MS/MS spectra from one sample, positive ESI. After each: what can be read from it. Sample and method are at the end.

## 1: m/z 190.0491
116.0552:7 116.9841:4 124.0496:4 129.8967:4 134.0545:4 135.0673:6 139.9862:4 144.0452:24[C9H6NO+] 146.0615:5 158.0944:5 162.0553:100[C9H8NO2+] 163.0578:13 177.0159:5
Result: Best ion formula, uncertain: C10H8NO3+. This spectrum alone may not be enough to confirm it. Elutes at 1.2 min.
Candidates for C10H7NO3 [M+H]+, with the chance of each: Kynurenic acid, O=C(O)c1cc(=O)c2ccccc2[nH]1, p=18%; 8-hydroxy-2-quinolinecarboxylic acid, O=C(O)c1ccc2cccc(O)c2n1, p=5%; not listed, p=77%

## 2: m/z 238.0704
95.0473:4 99.0781:4 119.0822:3 130.0177:5 133.1015:4 137.0239:3 137.0658:7 139.0871:4 145.0979:4 151.0408:17 152.0508:5 164.0359:4 165.0492:4 170.9579:3 174.0577:5 174.1007:4 176.9913:3 177.0380:4 180.9045:3 190.0514:4 192.0663:100[C10H10NO3+] 193.0674:25 196.1327:3 209.0399:5 209.0911:3 219.0179:4
Result: Likely formula C11H11NO5 ([M+H]+, ion C11H12NO5+). This scan alone may not settle the call. Elutes at 2.3 min.

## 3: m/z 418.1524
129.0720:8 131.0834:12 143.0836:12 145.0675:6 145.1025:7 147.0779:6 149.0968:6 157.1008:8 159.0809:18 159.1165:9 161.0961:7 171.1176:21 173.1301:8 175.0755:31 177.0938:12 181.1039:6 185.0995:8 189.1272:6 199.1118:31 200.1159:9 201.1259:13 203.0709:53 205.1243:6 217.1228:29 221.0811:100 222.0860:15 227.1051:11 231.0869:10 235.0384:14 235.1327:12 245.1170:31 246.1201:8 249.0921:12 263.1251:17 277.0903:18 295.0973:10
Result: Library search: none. No confident formula. Small ions: 171.1176 C13H15+, 159.1165 C12H15+, 157.1008 C12H13+, 149.0968 C10H13O+. Elutes at 2.4 min.

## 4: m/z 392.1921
110.0619:6 113.0641:6 114.0635:6 114.1026:10[C5H12N3+] 115.0885:6 116.0732:6 120.0827:44 131.0295:6 132.0800:7[C9H10N+] 143.0833:5 146.9717:5 152.9834:7 153.0678:6 160.0771:7 164.0429:7 170.0590:10[C9H6N4+•] 175.0709:7[C6H11N2O4+] 190.0924:12 191.0650:7 204.0678:7 205.7713:7 206.0787:13[C6H12N3O5+] 216.0762:5[C11H10N3O2+] 229.0776:6[C16H9N2+] 234.0759:100[C12H12NO4+] 242.0957:11 260.9767:5 264.0897:6 264.1286:6 323.1205:6 329.1854:5 333.1393:11 334.1449:11 375.1466:11 389.1899:7 392.1949:46[precursor]
Result: Likely formula C18H25N5O5 ([M+H]+, ion C18H26N5O5+). Likely class: Carboxylic acids and derivatives. Elutes at 2.4 min.
Candidates for C18H25N5O5 [M+H]+, with the chance of each: Estatin A, N=C(N)NCCCCNC(=O)C(Cc1ccccc1)NC(=O)C1OC1C(=O)O, p=48%; NCCCCN=C(N)NC(=O)C(Cc1ccccc1)NC(=O)C1OC1C(=O)O, p=8%; not listed, p=44%

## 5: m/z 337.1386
95.0653:7 105.0718:7 126.0907:6[C7H12NO+] 128.0697:10 129.0771:11 136.0653:9 138.9976:6 141.0469:6 142.0506:6[C6H8NO3+] 143.0854:7[C11H11+] 151.0421:7 152.1079:6[C9H14NO+] 161.0592:6[C10H9O2+] 164.0348:9[C8H6NO3+] 166.0259:7 166.0505:37[C8H8NO3+] 175.0381:7 177.0815:8 178.0449:13 191.0797:6 192.0649:37[C10H10NO3+] 196.1192:7 211.1515:11 215.1049:7 217.1230:6[C14H17O2+] 231.1119:53[C13H15N2O2+] 232.0906:15 232.1172:9 249.1233:100[C13H17N2O3+] 250.1344:7 263.1570:7 273.1258:11 275.1165:11[C15H17NO4+•] 291.1374:18 295.1273:7 321.1278:8
Result: Best ion formula, uncertain: C16H21N2O6+. Elutes at 2.6 min.

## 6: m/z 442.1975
120.0833:12 130.0670:15 145.0550:6 159.1141:6 162.0965:6 164.1165:6 178.0475:43 178.0887:8 179.0563:7[C6H11O6+] 192.0498:6[C6H10NO6+] 198.0960:9 205.1063:6 206.0811:100[C11H12NO3+] 207.0823:12 210.0437:6 213.0706:6[C17H9+] 216.9967:6 220.0973:23[C12H14NO3+] 222.0345:6 228.0979:7[C9H14N3O4+] 230.1158:12 249.1295:6 264.1234:27[C14H18NO4+] 292.9160:6 296.1156:8 311.1763:13[C19H23N2O2+] 323.1260:6[C15H19N2O6+] 357.1846:27 358.1778:9[C19H24N3O4+] 359.1534:6 359.1944:8 387.2089:7 395.1532:11 405.1942:8 405.2257:7 442.1914:19
Result: Best ion formula, uncertain: C23H28N3O6+. Elutes at 2.6 min.
Candidates for C23H27N3O6 [M+H]+, with the chance of each: CCN(CC(=O)O)c1ccc(C(=O)OCC(=O)N2CCN(c3ccccc3O)CC2)cc1 (in silico), p=11%; not listed, p=89%

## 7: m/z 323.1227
118.0674:4 119.0817:4[C4H11N2O2+] 126.0176:5 144.9612:4 159.0989:3 160.0800:3 165.0186:3 174.0561:4 175.1128:4 177.0701:6[C14H9+] 178.0173:7 178.0493:100[C9H8NO3+] 180.0610:4 186.1101:4 189.0526:4 189.0838:5 191.0845:11 195.0997:4 201.0100:5 203.1492:3 206.0436:13 210.0813:4 231.0283:6[C12H7O5+] 231.1038:6 236.0946:4 248.0735:3 250.1581:4 265.1782:4 281.1166:4
Result: Likely formula C15H18N2O6 ([M+H]+, ion C15H19N2O6+). Elutes at 2.7 min.

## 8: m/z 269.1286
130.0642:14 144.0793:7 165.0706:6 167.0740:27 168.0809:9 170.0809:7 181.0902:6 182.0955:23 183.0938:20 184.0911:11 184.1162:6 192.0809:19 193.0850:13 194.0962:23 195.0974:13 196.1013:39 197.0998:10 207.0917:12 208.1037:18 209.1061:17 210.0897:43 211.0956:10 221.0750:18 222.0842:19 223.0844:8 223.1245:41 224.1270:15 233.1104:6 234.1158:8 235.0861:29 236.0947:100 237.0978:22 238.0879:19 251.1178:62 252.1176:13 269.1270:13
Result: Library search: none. No confident formula. Neutral losses: H2O to 251.1178, CH5N to 238.0879, CH2O2 to 223.1245, C2H5NO2 to 194.0962. Elutes at 2.7 min.

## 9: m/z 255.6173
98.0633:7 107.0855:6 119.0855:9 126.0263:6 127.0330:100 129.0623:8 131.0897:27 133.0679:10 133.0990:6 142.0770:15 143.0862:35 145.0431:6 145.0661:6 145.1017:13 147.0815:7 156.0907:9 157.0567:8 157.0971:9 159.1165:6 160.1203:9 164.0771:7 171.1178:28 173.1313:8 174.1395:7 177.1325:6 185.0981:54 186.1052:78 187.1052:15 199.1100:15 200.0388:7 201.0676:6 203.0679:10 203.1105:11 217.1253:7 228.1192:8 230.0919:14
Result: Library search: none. No confident formula. Elutes at 2.8 min.

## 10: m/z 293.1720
107.0554:1 109.0659:1[C7H9O+] 114.1300:1 116.9712:1 136.0549:1 147.0438:1 155.0841:1 162.0570:1 171.0385:1 176.0217:1 178.0845:1 180.0348:1 190.0221:1 196.0266:1 200.1082:1 201.0430:1 202.1124:1 203.0833:1 207.0462:1 216.0132:1 217.1197:1[C12H18NaO2+] 218.0976:1 222.8946:1 227.0850:1 231.0561:1 231.1073:1 231.1556:1 238.0475:1 239.1262:1[C11H20NaO4+] 249.1345:1 257.1036:1 257.1570:1 275.1631:16[C15H24NaO3+] 276.1684:4 286.0211:1 293.1714:100[precursor]
Result: Likely formula C15H26O4 ([M+Na]+, ion C15H26NaO4+). Elutes at 2.8 min.

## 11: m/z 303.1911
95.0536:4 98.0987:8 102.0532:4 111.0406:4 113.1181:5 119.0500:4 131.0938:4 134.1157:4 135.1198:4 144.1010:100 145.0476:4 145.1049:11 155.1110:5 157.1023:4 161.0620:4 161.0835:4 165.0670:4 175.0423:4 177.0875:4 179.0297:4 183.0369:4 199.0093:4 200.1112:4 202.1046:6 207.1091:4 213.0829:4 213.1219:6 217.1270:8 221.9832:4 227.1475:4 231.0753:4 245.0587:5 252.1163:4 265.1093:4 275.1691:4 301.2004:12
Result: Best ion formula, uncertain: C14H27N2O5+. This scan alone may not settle the call. Elutes at 2.8 min.

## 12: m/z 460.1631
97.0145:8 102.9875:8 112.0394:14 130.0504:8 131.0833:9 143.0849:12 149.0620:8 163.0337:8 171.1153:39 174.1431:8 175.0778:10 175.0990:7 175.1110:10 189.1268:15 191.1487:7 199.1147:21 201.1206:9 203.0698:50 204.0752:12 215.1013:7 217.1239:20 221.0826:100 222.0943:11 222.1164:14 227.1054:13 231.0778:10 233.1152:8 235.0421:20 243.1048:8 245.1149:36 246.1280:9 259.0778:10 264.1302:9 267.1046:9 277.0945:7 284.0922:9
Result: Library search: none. No confident formula. Small ions: 143.0849 C11H11+, 130.0504 C5H8NO3+, 112.0394 C5H6NO2+. Elutes at 2.8 min.

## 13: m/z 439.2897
101.0263:4 116.0691:10 120.0833:3 129.0699:4 135.0863:4 142.9475:3 155.0454:3 156.0797:3 164.0344:4[C8H6NO3+] 177.0576:3 192.0580:3 193.1222:3 199.1765:9 201.1231:3 204.0652:3 213.0793:3 213.1239:100[C10H17N2O3+] 214.1285:4 215.1048:3 218.0784:3 227.0758:4 230.1377:4 232.1055:3 242.0469:4 251.0735:3 267.0818:4 279.1573:3 282.0913:3 295.1349:3 312.1000:4 315.1619:3 357.1713:3 420.1062:3 422.2671:3 437.1729:4 437.2345:13
Result: Best ion formula, uncertain: C22H39N4O5+. Elutes at 2.8 min.
Candidates for C22H38N4O5 [M+H]+, with the chance of each: CCC(C)C(N)C(=O)NC(CC(C)C)C(=O)N1CCCC1C(=O)N1CCCC1C(=O)O, p=20%; CCC(C)C(NC(=O)C(N)CC(C)C)C(=O)N1CCCC1C(=O)N1CCCC1C(=O)O (in silico), p=3%; CCC(C)C(N)C(=O)NC(C(=O)N1CCCC1C(=O)N1CCCC1C(=O)O)C(C)CC (in silico), p=3%; CC(C)CC(N)C(=O)NC(CC(C)C)C(=O)N1CCCC1C(=O)N1CCCC1C(=O)O (in silico), p=3%; not listed, p=71%

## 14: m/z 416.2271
101.0206:9 102.0911:9[C5H12NO+] 110.0724:9 115.0400:11[C5H7O3+] 123.1162:10[C9H15+] 140.0661:6 145.0522:23[C9H7NO+•] 159.0687:5 166.0587:9 177.0893:6 202.0796:7 202.1088:100[C9H16NO4+] 203.1115:14 213.1230:9 216.1232:55[C10H18NO4+] 217.0535:7 217.1203:9 220.1033:6 221.0804:6[C12H13O4+] 228.1227:8[C11H18NO4+] 232.0960:8 234.0808:8 234.1383:7 240.0908:6 242.1355:7 245.1184:6 248.1138:25[C10H18NO6+] 258.0828:24 261.1320:8 263.1345:6 267.0958:5 272.0180:6 376.1927:9 413.1617:7 414.2273:9 416.2254:25[precursor]
Result: Likely formula C20H33NO8 ([M+H]+, ion C20H34NO8+). This scan alone may not settle the call. Elutes at 2.9 min.

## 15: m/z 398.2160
116.0705:4 118.0872:100[C5H12NO2+] 119.0892:8 124.0189:3 131.0883:4 143.0832:3 149.1075:4 151.0379:3 157.0985:3 161.0842:4 163.0675:2 175.0771:8 177.0908:3 180.1063:3 185.1230:3 187.0787:4 187.1066:3 189.1304:3 191.0312:4 193.0610:4 199.1105:4 203.0708:13[C12H11O3+] 203.1069:5[C13H15O2+] 204.0696:3 205.1252:4 217.1189:7 220.0940:6 221.0803:40[C12H13O4+] 222.0854:6 235.1257:3 238.1080:6[C12H16NO4+] 245.1181:3 246.1190:6 263.1238:4 264.1324:2 398.2205:5[precursor]
Result: Best ion formula, uncertain: C20H32NO7+. Elutes at 2.9 min.

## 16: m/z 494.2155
105.0729:9[C5H13S+] 116.0181:11 116.0743:10 120.0877:6 121.1018:10[C9H13+] 133.0441:7[C4H9N2OS+] 133.1023:13[C10H13+] 139.0723:6[C3H11N2O4+] 142.0379:7 144.0133:22[CH6NO7+] 144.1021:40[C7H14NO2+] 151.1107:9 156.0701:7 162.0223:28[C5H8NO3S+] 164.0182:7 169.1185:10 173.1394:6 185.1168:7[C10H17O3+] 201.1257:7 208.0378:7[C5H10N3O4S+] 213.1244:100[C10H17N2O3+] 225.1087:8[C7H17N2O6+] 227.1158:9 239.0927:12[C12H15O5+] 244.9515:6 245.1290:9[C14H17N2O2+] 308.1316:7 313.1005:6 329.1249:7[C15H21O8+] 350.0986:7 353.1093:6 365.1757:6[C15H29N2O6S+] 388.1565:7 400.9308:6 404.0745:6 477.2089:6
Result: Best ion formula, uncertain: C20H36N3O9S+. This scan alone may not settle the call. Elutes at 2.9 min.

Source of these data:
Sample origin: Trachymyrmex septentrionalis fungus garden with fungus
Instrument: maXis
Method: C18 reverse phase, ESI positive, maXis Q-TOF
Material: fungus garden
Extract: dichloromethane-methanol 2:1
Strain: JKS1884
Title: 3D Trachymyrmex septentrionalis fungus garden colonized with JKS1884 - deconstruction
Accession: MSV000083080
